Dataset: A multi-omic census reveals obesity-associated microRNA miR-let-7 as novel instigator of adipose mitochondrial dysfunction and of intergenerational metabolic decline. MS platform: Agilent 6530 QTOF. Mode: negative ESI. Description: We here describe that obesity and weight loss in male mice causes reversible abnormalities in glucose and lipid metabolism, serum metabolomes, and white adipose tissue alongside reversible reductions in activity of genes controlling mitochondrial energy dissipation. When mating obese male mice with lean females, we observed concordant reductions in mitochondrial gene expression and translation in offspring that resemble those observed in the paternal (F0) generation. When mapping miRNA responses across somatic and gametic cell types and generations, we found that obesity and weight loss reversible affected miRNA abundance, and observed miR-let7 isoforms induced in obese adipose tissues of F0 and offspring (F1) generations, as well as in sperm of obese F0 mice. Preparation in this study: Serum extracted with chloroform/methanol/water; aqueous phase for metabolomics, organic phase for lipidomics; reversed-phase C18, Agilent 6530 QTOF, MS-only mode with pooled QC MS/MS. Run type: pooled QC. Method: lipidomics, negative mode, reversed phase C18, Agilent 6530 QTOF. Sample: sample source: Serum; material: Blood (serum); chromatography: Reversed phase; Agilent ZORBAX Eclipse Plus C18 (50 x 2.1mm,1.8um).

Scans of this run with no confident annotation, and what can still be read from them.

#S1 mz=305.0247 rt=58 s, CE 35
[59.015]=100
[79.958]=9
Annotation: Likely salt cluster ion: C8H12O8Na3-. Estimated probability 0.97.

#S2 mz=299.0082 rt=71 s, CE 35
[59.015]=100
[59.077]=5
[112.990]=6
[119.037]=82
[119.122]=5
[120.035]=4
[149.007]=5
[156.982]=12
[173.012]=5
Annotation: Fragments with one fitting formula: 59.015 C2H3O2-. Ranked ion formulas (unconfirmed): C9H7N4O6S- (score 0.22, explains 72%). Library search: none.

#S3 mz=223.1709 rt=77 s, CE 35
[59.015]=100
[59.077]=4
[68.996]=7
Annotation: A weak lead: FA 14:2, C14H24O2, [M-H]-. A better scan would help confirm this. Estimated probability 0.56. The spectrum may be mixed.

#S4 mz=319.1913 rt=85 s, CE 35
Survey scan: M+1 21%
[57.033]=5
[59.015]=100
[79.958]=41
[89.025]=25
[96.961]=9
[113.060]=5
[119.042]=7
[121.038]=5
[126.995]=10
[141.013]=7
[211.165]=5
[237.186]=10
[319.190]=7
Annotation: Fragments with one fitting formula: 89.025 C3H5O3-, 59.015 C2H3O2-. Commonly read as 89.025 (lactate), though other structures fit. No formula scored well. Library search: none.

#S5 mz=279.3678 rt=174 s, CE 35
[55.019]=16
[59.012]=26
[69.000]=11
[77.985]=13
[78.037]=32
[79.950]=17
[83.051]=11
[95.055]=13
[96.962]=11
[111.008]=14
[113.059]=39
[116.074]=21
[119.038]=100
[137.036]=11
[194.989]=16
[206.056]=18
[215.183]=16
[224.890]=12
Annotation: Fragments with one fitting formula: 55.019 C3H3O-. No formula scored well. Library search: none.

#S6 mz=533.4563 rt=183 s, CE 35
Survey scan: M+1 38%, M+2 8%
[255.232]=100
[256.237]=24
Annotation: Tentative composition C34H61O4-. Estimated probability 0.81.

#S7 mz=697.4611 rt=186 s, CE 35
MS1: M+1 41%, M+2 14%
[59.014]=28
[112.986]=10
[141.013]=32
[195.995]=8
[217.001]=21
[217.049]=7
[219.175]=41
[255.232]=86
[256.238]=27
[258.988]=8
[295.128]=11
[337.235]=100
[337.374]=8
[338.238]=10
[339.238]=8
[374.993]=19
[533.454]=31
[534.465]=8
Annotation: Fragments with one fitting formula: 59.014 C2H3O2-. No formula scored well. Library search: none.

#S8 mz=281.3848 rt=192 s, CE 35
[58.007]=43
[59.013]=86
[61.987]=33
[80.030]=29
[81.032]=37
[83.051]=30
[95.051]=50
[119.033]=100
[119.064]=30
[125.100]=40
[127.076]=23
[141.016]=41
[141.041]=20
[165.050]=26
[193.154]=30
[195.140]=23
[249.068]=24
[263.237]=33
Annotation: Fragments with one fitting formula: 59.013 C2H3O2-. No formula scored well. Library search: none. The spectrum may be mixed.

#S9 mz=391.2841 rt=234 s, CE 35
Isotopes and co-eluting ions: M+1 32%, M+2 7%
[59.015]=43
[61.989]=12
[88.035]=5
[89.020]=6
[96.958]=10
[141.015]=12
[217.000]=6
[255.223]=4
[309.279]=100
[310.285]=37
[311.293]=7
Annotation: Tentative composition C22H40NaO4-. This ion alone may not settle the call. Estimated probability 0.89.

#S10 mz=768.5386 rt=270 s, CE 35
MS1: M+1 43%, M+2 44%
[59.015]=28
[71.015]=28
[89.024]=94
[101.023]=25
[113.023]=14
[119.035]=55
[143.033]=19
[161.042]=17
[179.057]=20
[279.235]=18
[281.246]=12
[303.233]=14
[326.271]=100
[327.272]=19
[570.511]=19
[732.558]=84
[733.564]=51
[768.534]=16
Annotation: Likely the lipid HexCer 34:0;O4 (C40H79NO10, [M+Cl]-). This ion alone may not settle the call. Estimated probability 0.84.

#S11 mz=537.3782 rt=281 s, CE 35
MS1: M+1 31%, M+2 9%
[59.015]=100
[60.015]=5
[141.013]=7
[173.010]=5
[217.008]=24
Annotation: Tentative composition C31H53O7-. Estimated probability 0.79.
Ranked candidates for C30H52O5 [M+HCOO]-: 25-acetoxy-ergosta-3beta,5alpha,6beta-triol, CC(=O)OC(C)(C)C(C)CCC(C)C1CCC2C3CC(O)C4(O)CC(O)CCC4(C)C3CCC12C: 0.05; CC(=O)OC(C)(C)C(C)CCC(C)C1CCC2C3CC(O)C4CC(O)CCC4(C)C3(O)CCC12C: 0.05; something else: 0.90

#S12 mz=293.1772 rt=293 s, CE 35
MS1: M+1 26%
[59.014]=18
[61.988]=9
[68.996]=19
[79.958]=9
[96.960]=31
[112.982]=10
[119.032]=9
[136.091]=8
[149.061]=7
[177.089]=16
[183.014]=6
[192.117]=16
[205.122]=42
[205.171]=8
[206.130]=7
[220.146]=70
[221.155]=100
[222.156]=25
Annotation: Tentative composition C17H25O4-. Estimated probability 0.87.

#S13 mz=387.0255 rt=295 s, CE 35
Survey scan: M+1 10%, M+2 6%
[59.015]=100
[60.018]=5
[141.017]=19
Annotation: Likely salt cluster ion: C10H15O10Na4-. Estimated probability 0.80.

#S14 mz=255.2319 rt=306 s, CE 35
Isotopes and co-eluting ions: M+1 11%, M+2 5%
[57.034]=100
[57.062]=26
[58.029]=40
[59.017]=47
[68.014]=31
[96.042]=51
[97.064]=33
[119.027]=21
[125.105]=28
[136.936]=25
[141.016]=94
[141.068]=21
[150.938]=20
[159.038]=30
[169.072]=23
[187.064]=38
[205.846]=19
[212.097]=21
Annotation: Assigned ions: 97.064 C6H9O-, 57.034 C3H5O-. Tentative composition C16H31O2-. Some main peaks are unassigned, so the spectrum may be mixed.

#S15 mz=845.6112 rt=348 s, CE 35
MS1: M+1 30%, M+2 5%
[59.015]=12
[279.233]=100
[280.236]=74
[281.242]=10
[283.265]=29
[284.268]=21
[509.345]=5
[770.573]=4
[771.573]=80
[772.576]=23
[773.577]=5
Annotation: C46H87NO10P-; most likely C44H84NO8P as [M+CH3COO]-. No structure assigned. Likely class: Glycerophospholipids. The selected precursor is its M+1 isotope peak. Estimated probability 0.91.

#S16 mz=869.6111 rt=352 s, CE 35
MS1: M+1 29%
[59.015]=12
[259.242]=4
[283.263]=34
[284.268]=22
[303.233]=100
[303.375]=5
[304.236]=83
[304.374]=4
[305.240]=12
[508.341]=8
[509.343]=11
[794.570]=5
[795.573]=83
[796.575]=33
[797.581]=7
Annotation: C48H87NO10P-; most likely C46H84NO8P as [M+CH3COO]-. No structure assigned. The selected precursor is its M+1 isotope peak. Estimated probability 0.91.

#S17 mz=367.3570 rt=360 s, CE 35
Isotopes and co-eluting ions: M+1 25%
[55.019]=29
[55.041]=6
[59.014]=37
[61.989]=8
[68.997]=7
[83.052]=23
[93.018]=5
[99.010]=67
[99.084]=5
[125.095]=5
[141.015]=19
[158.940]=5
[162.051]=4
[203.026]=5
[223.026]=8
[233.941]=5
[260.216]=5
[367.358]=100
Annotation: Fragments with one fitting formula: 59.014 C2H3O2-, 55.019 C3H3O-. No formula scored well. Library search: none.

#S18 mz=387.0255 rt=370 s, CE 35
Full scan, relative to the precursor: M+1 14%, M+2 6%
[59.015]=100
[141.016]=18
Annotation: Likely salt cluster ion: C10H15O10Na4-. Estimated probability 0.80.

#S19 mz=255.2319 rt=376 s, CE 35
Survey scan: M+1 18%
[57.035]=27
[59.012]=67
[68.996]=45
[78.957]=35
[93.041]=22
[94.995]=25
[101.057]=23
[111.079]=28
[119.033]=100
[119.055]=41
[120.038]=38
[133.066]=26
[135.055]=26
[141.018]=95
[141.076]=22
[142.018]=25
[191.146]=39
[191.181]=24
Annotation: Tentative composition C16H31O2-. Some main peaks are unassigned, so the spectrum may be mixed.

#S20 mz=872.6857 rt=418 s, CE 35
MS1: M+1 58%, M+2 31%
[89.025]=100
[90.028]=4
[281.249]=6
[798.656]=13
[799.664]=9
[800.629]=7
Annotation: Peaks explained: 800.629 C45H86NO10-, 799.664 C47H91O9-, 89.025 C3H5O3-. Likely the lipid HexCer 41:1;O3 (C47H91NO9, [M+CH3COO]-). Estimated probability 0.87.

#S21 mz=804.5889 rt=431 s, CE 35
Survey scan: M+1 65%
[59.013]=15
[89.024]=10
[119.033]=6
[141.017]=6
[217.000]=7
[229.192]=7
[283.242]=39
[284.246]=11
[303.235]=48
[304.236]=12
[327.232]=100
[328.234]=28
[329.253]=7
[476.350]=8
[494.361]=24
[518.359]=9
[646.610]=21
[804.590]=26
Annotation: C47H83NO7P-; most likely C47H84NO7P as [M-H]-. No structure assigned. Likely class: Glycerophospholipids. Estimated probability 0.91.

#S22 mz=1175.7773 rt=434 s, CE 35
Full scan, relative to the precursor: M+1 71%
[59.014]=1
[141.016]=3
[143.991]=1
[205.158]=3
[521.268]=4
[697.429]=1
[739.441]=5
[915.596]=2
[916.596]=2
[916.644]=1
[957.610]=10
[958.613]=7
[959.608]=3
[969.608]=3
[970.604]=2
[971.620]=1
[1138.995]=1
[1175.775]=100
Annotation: Assigned ions: 971.620 C59H87O11-, 969.608 C59H85O11-, 959.608 C61H83O9-, 957.610 C58H85O11-, 915.596 C56H83O10-, 59.014 C2H3O2-. [M-H]- of C73H108O12; best candidate, uncertain: Antioxidant 1010, CC(C)(C)c1cc(CCC(=O)OCC(COC(=O)CCc2cc(C(C)(C)C)c(O)c(C(C)(C)C)c2)(COC(=O)CCc2cc(C(C)(C)C)c(O)c(C(C)(C)C)c2)COC(=O)CCc2cc(C(C)(C)C)c(O)c(C(C)(C)C)c2)cc(C(C)(C)C)c1O. Likely class: Carboxylic acids and derivatives. Estimated probability 0.58.
Ranked candidates for C73H108O12 [M-H]-: Antioxidant 1010, CC(C)(C)c1cc(CCC(=O)OCC(COC(=O)CCc2cc(C(C)(C)C)c(O)c(C(C)(C)C)c2)(COC(=O)CCc2cc(C(C)(C)C)c(O)c(C(C)(C)C)c2)COC(=O)CCc2cc(C(C)(C)C)c(O)c(C(C)(C)C)c2)cc(C(C)(C)C)c1O: 0.58; CC(C)Cc1cc(CCC(=O)OCC(COC(=O)CCc2cc(CC(C)C)c(O)c(CC(C)C)c2)(COC(=O)CCc2cc(C(C)(C)C)c(O)c(C(C)(C)C)c2)COC(=O)CCc2cc(C(C)(C)C)c(O)c(C(C)(C)C)c2)cc(CC(C)C)c1O: 0.09; CC(C)Cc1cc(CCC(=O)OCC(COC(=O)CCc2cc(CC(C)C)c(O)c(C(C)(C)C)c2)(COC(=O)CCc2cc(CC(C)C)c(O)c(C(C)(C)C)c2)COC(=O)CCc2cc(CC(C)C)c(O)c(C(C)(C)C)c2)cc(C(C)(C)C)c1O: 0.04; something else: 0.29

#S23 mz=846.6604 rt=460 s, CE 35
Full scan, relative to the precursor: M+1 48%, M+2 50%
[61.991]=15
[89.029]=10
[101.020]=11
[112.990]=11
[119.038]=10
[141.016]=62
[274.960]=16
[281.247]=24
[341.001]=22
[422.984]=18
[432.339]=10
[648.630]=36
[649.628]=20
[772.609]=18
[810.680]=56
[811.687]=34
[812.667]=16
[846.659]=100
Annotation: Tentative composition C48H93ClNO8-. This ion alone may not settle the call.

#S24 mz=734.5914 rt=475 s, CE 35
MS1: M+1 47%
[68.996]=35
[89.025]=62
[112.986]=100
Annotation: A weak lead: Cer 40:1;O2, C40H79NO3, [M+CF3COO]-. This ion alone may not settle the call. Estimated probability 0.56.

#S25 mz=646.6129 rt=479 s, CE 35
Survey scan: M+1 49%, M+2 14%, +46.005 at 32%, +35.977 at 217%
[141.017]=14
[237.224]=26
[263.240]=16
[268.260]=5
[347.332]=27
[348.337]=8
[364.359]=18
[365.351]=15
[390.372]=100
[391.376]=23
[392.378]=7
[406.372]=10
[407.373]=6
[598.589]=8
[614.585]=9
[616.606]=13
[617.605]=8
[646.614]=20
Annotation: Mass differences fit CH2O to 616.606. Likely the lipid Cer 42:2;O2 (C42H81NO3, [M-H]-). This ion alone may not settle the call. Estimated probability 0.87.

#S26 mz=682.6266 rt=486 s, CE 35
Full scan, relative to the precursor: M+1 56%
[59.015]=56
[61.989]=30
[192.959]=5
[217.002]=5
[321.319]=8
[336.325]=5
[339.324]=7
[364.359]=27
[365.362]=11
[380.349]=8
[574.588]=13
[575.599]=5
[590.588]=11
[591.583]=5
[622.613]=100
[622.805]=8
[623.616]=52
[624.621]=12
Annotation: Fragments with one fitting formula: 59.015 C2H3O2-. Ranked ion formulas (unconfirmed): C42H85NO3P- (score 0.09, explains 82%). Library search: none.

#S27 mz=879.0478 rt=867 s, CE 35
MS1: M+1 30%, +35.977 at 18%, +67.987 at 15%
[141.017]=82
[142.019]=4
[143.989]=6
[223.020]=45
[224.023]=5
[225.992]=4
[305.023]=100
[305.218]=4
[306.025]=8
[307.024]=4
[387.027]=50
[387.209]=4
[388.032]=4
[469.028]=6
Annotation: Likely salt cluster ion: C22H33O22Na10-. Estimated probability 0.92.
